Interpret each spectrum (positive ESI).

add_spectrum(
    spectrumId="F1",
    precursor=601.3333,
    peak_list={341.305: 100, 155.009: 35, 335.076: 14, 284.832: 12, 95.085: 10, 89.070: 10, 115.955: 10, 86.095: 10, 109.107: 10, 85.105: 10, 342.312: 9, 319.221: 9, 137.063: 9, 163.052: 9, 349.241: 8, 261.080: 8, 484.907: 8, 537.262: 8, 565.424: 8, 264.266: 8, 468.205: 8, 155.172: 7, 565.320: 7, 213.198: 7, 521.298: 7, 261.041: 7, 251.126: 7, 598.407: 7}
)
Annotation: Likely the lipid LPI 18:0 (C27H53O12P, [M+H]+). Eluted at 423 s.
Peak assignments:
- 95.085 = C7H11+
- 163.052 = C6H12O3P+
- 251.126 = C14H19O4+
- 261.041 = C13H9O6+
- 335.076 = C9H20O11P+
- 341.305 = C21H41O3+

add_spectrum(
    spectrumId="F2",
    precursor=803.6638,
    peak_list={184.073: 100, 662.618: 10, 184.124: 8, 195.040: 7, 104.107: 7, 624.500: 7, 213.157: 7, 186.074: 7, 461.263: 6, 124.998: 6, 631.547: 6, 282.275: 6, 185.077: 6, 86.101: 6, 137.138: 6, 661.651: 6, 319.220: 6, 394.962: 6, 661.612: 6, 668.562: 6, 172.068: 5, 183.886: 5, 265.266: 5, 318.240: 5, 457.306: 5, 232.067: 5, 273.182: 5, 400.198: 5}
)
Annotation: Best ion formula, uncertain: C45H92N2O7P+. Class: Glycerophospholipids. Eluted at 451 s.
Peak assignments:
- 104.107 = C5H14NO+
- 124.998 = C4HN2O3+
- 184.073 = C5H15NO4P+
- 265.266 = C17H33N2+
- 273.182 = C13H25N2O4+
- 457.306 = C20H46N2O7P+
- 624.500 = C33H71NO7P+
- 662.618 = C39H85NO4P+
- 668.562 = C36H79NO7P+

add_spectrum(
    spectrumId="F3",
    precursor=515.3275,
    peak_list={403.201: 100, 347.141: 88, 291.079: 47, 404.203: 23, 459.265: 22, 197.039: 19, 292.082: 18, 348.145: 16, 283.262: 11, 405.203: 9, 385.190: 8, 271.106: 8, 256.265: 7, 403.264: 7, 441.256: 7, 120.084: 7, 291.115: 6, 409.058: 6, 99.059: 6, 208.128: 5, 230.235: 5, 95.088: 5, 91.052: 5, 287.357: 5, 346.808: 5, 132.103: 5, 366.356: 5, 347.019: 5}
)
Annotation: C31H48O4P+; most likely C31H47O4P as [M+H]+. No structure assigned. Eluted at 572 s.
Candidates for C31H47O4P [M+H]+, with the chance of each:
- CC(=O)CP(=O)(Oc1ccc(C(C)(C)C)cc1C(C)(C)C)Oc1ccc(C(C)(C)C)cc1C(C)(C)C (in silico), p=6%
- CC(C)(C)c1cc2c(c(C(C)(C)C)c1)OP(=O)(O)Oc1c(cc(C(C)(C)C)cc1C(C)(C)C)CCC2, p=6%
- other, p=88%
Peak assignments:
- 291.079 = C15H16O4P+
- 291.115 = C16H20O3P+
- 347.141 = C19H24O4P+
- 385.190 = C23H30O3P+
- 403.201 = C23H32O4P+
- 441.256 = C27H38O3P+
- 459.265 = C27H40O4P+

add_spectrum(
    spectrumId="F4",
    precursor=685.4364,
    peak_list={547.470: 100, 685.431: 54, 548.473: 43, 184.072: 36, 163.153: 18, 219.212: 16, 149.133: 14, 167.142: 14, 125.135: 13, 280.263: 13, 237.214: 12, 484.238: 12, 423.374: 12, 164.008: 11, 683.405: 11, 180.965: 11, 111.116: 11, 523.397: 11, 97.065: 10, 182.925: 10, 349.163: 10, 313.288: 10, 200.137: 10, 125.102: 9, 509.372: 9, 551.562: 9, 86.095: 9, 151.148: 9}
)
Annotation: By mass alone: 149.133 C11H17+, 111.116 C8H15+, 86.095 C5H12N+. Eluted at 528 s.

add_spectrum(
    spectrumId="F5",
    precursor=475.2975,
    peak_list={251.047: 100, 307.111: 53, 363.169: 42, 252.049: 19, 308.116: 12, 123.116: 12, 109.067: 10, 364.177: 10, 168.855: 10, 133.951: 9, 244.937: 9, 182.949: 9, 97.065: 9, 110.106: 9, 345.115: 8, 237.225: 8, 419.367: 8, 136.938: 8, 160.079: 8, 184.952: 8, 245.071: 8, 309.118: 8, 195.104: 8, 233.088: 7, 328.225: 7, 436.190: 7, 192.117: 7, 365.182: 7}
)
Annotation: Best ion formula, uncertain: C28H44O4P+. Class: Organic phosphoric acids and derivatives. Eluted at 489 s.
Candidates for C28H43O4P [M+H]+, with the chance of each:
- CC(C)(C)CC(C)(C)c1ccc(OP(=O)(O)Oc2ccc(C(C)(C)CC(C)(C)C)cc2)cc1, p=20%
- bis(2,4-ditert-butylphenyl) hydrogen phosphate, CC(C)(C)c1ccc(OP(=O)(O)Oc2ccc(C(C)(C)C)cc2C(C)(C)C)c(C(C)(C)C)c1, p=6%
- bis(4-tert-butylphenyl) 2-ethylhexyl phosphate, CCCCC(CC)COP(=O)(Oc1ccc(C(C)(C)C)cc1)Oc1ccc(C(C)(C)C)cc1, p=6%
- other, p=68%
Peak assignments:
- 97.065 = C6H9O+
- 123.116 = C9H15+
- 251.047 = C12H12O4P+
- 307.111 = C16H20O4P+

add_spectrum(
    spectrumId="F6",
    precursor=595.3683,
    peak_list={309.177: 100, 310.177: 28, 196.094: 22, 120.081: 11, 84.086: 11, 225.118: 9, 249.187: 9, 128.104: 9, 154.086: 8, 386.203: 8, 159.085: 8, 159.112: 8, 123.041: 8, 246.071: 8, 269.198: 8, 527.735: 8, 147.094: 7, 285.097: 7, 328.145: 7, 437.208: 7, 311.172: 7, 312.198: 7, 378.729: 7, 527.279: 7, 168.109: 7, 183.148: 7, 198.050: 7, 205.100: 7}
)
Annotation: By mass alone: 120.081 C8H10N+. Eluted at 239 s.

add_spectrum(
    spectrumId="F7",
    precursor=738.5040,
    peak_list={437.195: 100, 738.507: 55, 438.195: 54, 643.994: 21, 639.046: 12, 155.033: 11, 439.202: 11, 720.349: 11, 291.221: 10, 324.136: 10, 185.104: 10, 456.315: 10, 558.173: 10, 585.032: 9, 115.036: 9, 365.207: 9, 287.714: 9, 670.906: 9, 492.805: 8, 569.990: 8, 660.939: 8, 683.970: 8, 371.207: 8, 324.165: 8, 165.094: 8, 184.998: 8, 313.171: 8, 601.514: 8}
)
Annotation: Best ion formula, uncertain: C41H73NO8P+. Eluted at 370 s.
Peak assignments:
- 155.033 = C7H7O4+
- 365.207 = C17H34O6P+
- 738.507 = precursor

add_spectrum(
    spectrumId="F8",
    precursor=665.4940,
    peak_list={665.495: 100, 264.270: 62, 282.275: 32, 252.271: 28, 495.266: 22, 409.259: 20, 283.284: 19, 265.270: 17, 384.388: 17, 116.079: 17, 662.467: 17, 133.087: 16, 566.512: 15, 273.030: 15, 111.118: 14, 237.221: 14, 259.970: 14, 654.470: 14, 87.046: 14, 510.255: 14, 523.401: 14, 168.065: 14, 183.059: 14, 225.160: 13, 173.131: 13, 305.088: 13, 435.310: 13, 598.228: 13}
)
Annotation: Best ion formula, uncertain: C35H71NO8P+. What was isolated is the M+1 isotope of that ion. Eluted at 567 s.

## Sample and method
Species named by the depositors: Homo sapiens
Mass spectrometer: maXis
Preparation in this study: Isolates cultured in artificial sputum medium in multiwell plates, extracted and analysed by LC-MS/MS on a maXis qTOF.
Medium: artificial sputum medium
Material: culture
Project: CF Strains ASM Media
Accession: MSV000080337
